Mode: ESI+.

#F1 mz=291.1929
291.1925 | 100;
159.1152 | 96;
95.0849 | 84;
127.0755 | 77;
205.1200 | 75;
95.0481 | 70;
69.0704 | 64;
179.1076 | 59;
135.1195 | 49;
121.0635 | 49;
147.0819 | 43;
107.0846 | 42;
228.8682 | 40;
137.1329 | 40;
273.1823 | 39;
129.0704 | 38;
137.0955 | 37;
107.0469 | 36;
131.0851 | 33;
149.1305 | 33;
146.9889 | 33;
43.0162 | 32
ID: Precursor loses H2O to 273.1823. Tentative formulas, best first: C18H27O3+ (74% of fragment height); C13H27N2O5+ (74% of fragment height). Under C18H27O3+: main product ions: 273.1823 C18H25O2+, 205.1200 C13H17O2+, 179.1076 C11H15O2+, 159.1152 C12H15+, 137.1329 C10H17+, 137.0955 C9H13O+, 131.0851 C10H11+, 129.0704 C10H9+, 127.0755 C7H11O2+, 121.0635 C8H9O+, 107.0846 C8H11+, 95.0849 C7H11+, 95.0481 C6H7O+, 69.0704 C5H9+. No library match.

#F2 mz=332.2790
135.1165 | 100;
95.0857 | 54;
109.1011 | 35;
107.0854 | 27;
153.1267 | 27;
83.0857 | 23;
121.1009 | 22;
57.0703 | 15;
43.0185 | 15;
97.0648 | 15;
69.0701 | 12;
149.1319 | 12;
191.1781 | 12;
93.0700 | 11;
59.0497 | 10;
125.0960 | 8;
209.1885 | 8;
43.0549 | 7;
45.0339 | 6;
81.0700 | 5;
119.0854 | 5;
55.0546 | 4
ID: C18H38NO4+; most likely C18H34O4 as [M+NH4]+. No structure assigned. Estimated probability 0.88.
Chance of each structure for C18H34O4 [M+NH4]+: CC(C)CC(C)(C#CC(C)(CC(C)C)OCCO)OCCO 0.29; not listed 0.71
Peaks: 153.1267 C10H17O+; 149.1319 C11H17+; 135.1165 C10H15+; 125.0960 C8H13O+; 121.1009 C9H13+; 119.0854 C9H11+; 109.1011 C8H13+; 107.0854 C8H11+; 97.0648 C6H9O+; 95.0857 C7H11+; 93.0700 C7H9+; 83.0857 C6H11+; 81.0700 C6H9+; 69.0701 C5H9+; 59.0497 C3H7O+; 57.0703 C4H9+; 55.0546 C4H7+; 45.0339 C2H5O+; 43.0549 C3H7+; 43.0185 C2H3O+

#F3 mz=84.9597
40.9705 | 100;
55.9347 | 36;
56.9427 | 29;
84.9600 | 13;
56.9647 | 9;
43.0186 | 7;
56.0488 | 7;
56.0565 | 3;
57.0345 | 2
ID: Likely inorganic or metal-containing ion. Estimated probability 0.80.

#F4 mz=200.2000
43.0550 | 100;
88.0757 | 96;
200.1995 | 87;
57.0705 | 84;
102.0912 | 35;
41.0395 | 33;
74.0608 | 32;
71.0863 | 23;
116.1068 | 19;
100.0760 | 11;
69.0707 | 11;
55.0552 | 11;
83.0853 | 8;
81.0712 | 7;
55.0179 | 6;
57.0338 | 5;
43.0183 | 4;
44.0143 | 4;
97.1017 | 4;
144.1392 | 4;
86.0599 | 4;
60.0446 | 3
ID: [M+H]+ of C12H25NO; a weak lead is Dodecanamide, CCCCCCCCCCCC(N)=O or something close to it. Estimated probability 0.61.
Chance of each structure for C12H25NO [M+H]+: Dodecanamide, CCCCCCCCCCCC(N)=O 0.61; not listed 0.39
Peaks: 200.1995 C12H26NO+ (precursor); 116.1068 C6H14NO+ (C6H12 lost); 102.0912 C5H12NO+ (C7H14 lost); 100.0760 C5H10NO+; 88.0757 C4H10NO+; 83.0853 C6H11+; 81.0712 C6H9+; 74.0608 C3H8NO+; 71.0863 C5H11+; 69.0707 C5H9+; 57.0705 C4H9+; 57.0338 C3H5O+; 55.0552 C4H7+; 55.0179 C3H3O+; 44.0143 CH2NO+; 43.0550 C3H7+; 43.0183 C2H3O+; 41.0395 C3H5+

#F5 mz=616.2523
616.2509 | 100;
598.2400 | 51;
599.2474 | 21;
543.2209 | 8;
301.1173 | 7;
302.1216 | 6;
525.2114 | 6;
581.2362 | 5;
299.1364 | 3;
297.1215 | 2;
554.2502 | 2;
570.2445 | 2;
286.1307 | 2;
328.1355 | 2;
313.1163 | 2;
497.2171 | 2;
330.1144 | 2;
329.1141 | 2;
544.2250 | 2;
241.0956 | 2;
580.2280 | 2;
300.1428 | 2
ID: C33H35N4O8+; most likely C33H34N4O8 as [M+H]+. No structure assigned. What was isolated is the M+1 isotope of that ion. Estimated probability 0.73.

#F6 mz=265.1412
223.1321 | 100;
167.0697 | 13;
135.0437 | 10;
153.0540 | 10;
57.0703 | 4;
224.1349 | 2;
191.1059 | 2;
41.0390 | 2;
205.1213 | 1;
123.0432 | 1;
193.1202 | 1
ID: C15H21O4+; most likely C15H20O4 as [M+H]+. No structure assigned. Estimated probability 0.71.
Peaks: 223.1321 C13H19O3+ (C2H2O lost); 167.0697 C9H11O3+ (C6H10O lost); 153.0540 C8H9O3+; 135.0437 C8H7O2+; 57.0703 C4H9+

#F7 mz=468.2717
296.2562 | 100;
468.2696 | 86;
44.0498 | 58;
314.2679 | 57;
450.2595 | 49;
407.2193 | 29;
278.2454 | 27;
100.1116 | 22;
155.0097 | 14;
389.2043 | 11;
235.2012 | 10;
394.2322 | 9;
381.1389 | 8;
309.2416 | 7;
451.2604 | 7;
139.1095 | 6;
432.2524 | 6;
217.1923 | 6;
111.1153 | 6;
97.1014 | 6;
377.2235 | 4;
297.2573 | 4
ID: Precursor loses H2O to 450.2595. Low-mass fragments fit 111.1153 C8H15+, 100.1116 C6H14N+, 97.1014 C7H13+, 44.0498 C2H6N+. Tentative formulas, best first: C23H38N3O7+ (91% of fragment height). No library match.

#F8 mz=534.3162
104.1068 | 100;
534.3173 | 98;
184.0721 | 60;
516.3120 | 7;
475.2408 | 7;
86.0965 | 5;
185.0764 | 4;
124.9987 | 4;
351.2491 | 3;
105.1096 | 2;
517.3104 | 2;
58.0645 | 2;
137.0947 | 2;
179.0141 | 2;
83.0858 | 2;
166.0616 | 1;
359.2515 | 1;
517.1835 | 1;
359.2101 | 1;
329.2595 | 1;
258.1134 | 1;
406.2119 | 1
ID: Likely the lipid PC 18:2 (C26H48NO8P, [M+H]+). Estimated probability 0.87.
Peaks: 534.3173 C26H49NO8P+ (precursor); 516.3120 C26H47NO7P+ (H2O lost); 475.2408 C23H40O8P+ (C3H9N lost); 184.0721 C5H15NO4P+; 104.1068 C5H14NO+; 86.0965 C5H12N+

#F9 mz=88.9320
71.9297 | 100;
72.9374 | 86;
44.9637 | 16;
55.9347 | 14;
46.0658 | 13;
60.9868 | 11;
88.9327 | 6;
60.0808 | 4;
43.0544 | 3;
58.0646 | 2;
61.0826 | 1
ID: Likely inorganic or metal-containing ion. Estimated probability 0.80.

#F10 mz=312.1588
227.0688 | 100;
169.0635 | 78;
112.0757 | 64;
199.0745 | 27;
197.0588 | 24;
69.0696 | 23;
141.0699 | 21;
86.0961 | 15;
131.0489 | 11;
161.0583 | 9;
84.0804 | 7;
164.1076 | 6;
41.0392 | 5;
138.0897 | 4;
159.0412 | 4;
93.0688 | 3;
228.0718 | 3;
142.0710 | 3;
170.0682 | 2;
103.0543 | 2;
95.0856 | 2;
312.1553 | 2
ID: Likely Piperettine, O=C(C=CC=CC=Cc1ccc2c(c1)OCO2)N1CCCCC1 (C19H21NO3, [M+H]+). Estimated probability 0.72.
Chance of each structure for C19H21NO3 [M+H]+: Piperettine, O=C(C=CC=CC=Cc1ccc2c(c1)OCO2)N1CCCCC1 0.72; not listed 0.28
Peaks: 312.1553 C19H22NO3+ (precursor); 227.0688 C14H11O3+ (C5H11N lost); 199.0745 C13H11O2+; 197.0588 C13H9O2+; 169.0635 C12H9O+; 164.1076 C10H14NO+; 161.0583 C10H9O2+; 141.0699 C11H9+; 138.0897 C8H12NO+; 131.0489 C9H7O+; 112.0757 C6H10NO+; 86.0961 C5H12N+; 84.0804 C5H10N+ tetrahydropyridinium (piperidine type); 69.0696 C5H9+; 41.0392 C3H5+

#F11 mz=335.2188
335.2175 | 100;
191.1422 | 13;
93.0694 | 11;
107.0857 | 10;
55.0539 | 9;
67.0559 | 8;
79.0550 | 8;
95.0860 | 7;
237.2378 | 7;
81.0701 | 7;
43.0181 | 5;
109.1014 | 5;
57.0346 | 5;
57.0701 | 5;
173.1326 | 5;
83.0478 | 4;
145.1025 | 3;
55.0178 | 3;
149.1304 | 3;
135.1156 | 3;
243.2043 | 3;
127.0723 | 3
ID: Ion formula probably C20H31O4+. This scan alone may not settle the call. Estimated probability 0.66.
Peaks: 335.2175 C20H31O4+ (precursor); 191.1422 C13H19O+; 173.1326 C13H17+; 135.1156 C10H15+; 109.1014 C8H13+; 107.0857 C8H11+; 95.0860 C7H11+; 93.0694 C7H9+; 83.0478 C5H7O+; 81.0701 C6H9+; 79.0550 C6H7+; 57.0701 C4H9+; 57.0346 C3H5O+; 55.0539 C4H7+; 55.0178 C3H3O+; 43.0181 C2H3O+

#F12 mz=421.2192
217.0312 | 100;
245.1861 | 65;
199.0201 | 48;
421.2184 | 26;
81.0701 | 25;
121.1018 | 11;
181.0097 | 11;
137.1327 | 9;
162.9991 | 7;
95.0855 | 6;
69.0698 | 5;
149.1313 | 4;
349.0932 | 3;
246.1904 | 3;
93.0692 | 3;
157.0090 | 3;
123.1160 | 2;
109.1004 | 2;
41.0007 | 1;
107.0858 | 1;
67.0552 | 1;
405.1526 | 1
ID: [M+Na]+ of C21H34O7; a weak lead is CC(C)=CCCC(C)=CCCC(C)=CCOC1OC(C(=O)O)C(O)C(O)C1O or something close to it. Estimated probability 0.56.
Chance of each structure for C21H34O7 [M+Na]+: CC(C)=CCCC(C)=CCCC(C)=CCOC1OC(C(=O)O)C(O)C(O)C1O 0.56; not listed 0.44
Peaks: 421.2184 C21H34NaO7+ (precursor); 245.1861 C15H26NaO+; 217.0312 C6H10NaO7+; 199.0201 C6H8NaO6+; 181.0097 C6H6NaO5+; 162.9991 C6H4NaO4+; 137.1327 C10H17+; 121.1018 C9H13+; 95.0855 C7H11+; 81.0701 C6H9+; 69.0698 C5H9+

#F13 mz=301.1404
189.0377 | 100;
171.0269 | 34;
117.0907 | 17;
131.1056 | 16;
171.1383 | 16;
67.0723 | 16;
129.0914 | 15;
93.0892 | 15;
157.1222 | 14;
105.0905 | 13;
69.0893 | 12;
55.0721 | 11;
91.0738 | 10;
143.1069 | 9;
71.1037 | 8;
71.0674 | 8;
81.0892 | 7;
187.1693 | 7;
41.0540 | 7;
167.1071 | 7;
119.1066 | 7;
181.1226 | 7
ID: Low-mass fragments fit 119.1066 C6H15O2+, 105.0905 C5H13O2+, 91.0738 C4H11O2+. Tentative formulas, best first: C13H21N2O6+ (63% of fragment height). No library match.

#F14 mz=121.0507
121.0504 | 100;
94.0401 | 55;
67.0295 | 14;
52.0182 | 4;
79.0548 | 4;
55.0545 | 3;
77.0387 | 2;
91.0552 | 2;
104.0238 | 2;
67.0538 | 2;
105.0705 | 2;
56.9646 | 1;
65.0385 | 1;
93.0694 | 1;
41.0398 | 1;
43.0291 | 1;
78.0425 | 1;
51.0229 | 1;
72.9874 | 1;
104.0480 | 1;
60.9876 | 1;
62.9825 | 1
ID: Likely Purine, c1ncc2nc[nH]c2n1 (C5H4N4, [M+H]+). Estimated probability 0.84.
Chance of each structure for C5H4N4 [M+H]+: Purine, c1ncc2nc[nH]c2n1 0.84; not listed 0.16
Peaks: 121.0504 C5H5N4+ (precursor); 94.0401 C4H4N3+ (HCN lost); 67.0295 C3H3N2+ (C2H2N2 lost); 52.0182 C3H2N+ (C2H3N3 lost)

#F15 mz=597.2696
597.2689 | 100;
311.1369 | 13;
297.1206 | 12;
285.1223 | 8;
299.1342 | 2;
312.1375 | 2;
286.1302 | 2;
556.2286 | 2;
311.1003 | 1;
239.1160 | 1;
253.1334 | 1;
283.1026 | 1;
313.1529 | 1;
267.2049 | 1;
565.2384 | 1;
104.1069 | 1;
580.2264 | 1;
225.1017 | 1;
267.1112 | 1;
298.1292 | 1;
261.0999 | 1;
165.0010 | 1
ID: C34H37N4O6+; most likely C34H36N4O6 as [M+H]+. No structure assigned. Estimated probability 0.86.
Chance of each structure for C34H36N4O6 [M+H]+: C=CC1=C(C)C(C=c2[nH]c(=Cc3[nH]c(C=C4NC(=O)C(C)=C4C=C)c(C)c3CCC(=O)O)c(CCC(=O)OC)c2C)=NC1=O (in silico) 0.05; C=CC1=C(C)C(C=c2[nH]c(=Cc3[nH]c(C=C4NC(=O)C(C)=C4C=C)c(C)c3CCC(=O)OC)c(CCC(=O)O)c2C)=NC1=O (in silico) 0.05; not listed 0.90
Peaks: 597.2689 C34H37N4O6+ (precursor); 565.2384 C33H33N4O5+ (CH4O lost); 299.1342 C12H19N4O5+; 298.1292 C14H20NO6+; 285.1223 C16H17N2O3+; 283.1026 C11H15N4O5+; 267.2049 C15H27N2O2+; 267.1112 C16H15N2O2+; 253.1334 C16H17N2O+; 239.1160 C15H15N2O+; 225.1017 C14H13N2O+; 104.1069 C5H14NO+

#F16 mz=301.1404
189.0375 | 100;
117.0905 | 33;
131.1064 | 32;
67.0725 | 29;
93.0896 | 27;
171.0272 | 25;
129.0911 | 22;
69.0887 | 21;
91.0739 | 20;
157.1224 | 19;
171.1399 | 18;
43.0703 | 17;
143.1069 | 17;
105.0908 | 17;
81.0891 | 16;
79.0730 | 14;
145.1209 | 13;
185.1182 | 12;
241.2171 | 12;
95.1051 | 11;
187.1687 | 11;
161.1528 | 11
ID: Low-mass fragments fit 161.1528 C9H21O2+, 105.0908 C5H13O2+, 91.0739 C4H11O2+. No formula scored well. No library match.

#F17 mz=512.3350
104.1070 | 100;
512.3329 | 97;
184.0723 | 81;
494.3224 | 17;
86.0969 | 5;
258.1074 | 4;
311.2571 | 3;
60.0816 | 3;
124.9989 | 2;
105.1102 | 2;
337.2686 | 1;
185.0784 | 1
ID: Tentatively the lipid LPC 16:0;O (C24H50NO8P, [M+H]+). This ion alone may not settle the call. Estimated probability 0.88.
Peaks: 512.3329 C24H51NO8P+ (precursor); 494.3224 C24H49NO7P+ (H2O lost); 184.0723 C5H15NO4P+; 104.1070 C5H14NO+; 86.0969 C5H12N+

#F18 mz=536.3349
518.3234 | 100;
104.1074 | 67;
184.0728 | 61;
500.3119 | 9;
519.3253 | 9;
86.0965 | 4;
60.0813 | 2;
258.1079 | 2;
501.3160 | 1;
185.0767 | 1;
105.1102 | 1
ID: C26H51NO8P+; most likely C26H50NO8P as [M+H]+. No structure assigned. Estimated probability 0.81.
Peaks: 518.3234 C26H49NO7P+ (H2O lost); 500.3119 C26H47NO6P+ (2 H2O lost); 184.0728 C5H15NO4P+; 104.1074 C5H14NO+; 86.0965 C5H12N+

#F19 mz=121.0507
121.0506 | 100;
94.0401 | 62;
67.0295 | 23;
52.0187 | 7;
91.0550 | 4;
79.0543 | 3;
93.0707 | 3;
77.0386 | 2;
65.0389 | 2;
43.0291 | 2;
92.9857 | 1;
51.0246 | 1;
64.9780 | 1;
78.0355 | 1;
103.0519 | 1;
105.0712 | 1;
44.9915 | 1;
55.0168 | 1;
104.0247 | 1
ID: Likely Purine, c1ncc2nc[nH]c2n1 (C5H4N4, [M+H]+). Estimated probability 0.85.
Chance of each structure for C5H4N4 [M+H]+: Purine, c1ncc2nc[nH]c2n1 0.85; not listed 0.15
Peaks: 121.0506 C5H5N4+ (precursor); 94.0401 C4H4N3+ (HCN lost); 67.0295 C3H3N2+ (C2H2N2 lost); 52.0187 C3H2N+ (C2H3N3 lost)

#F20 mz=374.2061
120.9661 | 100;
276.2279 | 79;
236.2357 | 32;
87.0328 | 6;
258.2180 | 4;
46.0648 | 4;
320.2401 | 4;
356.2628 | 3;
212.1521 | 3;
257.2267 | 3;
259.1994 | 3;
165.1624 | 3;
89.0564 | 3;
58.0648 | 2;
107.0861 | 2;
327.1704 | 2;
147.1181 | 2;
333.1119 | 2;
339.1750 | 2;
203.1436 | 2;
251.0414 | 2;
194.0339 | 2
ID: Composition C16H34NNaO5P+; not identified further. Estimated probability 0.96.
Peaks: 276.2279 C16H31NNaO+ (H3PO4 lost); 236.2357 C14H31NNa+; 46.0648 C2H8N+

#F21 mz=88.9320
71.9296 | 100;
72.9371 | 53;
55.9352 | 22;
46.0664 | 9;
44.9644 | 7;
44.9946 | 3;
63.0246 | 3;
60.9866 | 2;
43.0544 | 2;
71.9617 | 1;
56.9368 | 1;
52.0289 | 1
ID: Likely inorganic or metal-containing ion. Estimated probability 0.80.

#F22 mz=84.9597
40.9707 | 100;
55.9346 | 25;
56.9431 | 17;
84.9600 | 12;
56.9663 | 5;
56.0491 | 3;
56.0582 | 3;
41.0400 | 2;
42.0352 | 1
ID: Likely inorganic or metal-containing ion. Estimated probability 0.80.

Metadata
Species: Homo sapiens
Acquired on: 6545 Q-TOF LC/MS
Project: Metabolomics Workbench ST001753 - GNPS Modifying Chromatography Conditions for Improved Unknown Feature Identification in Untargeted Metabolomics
Tags: GNPS
MassIVE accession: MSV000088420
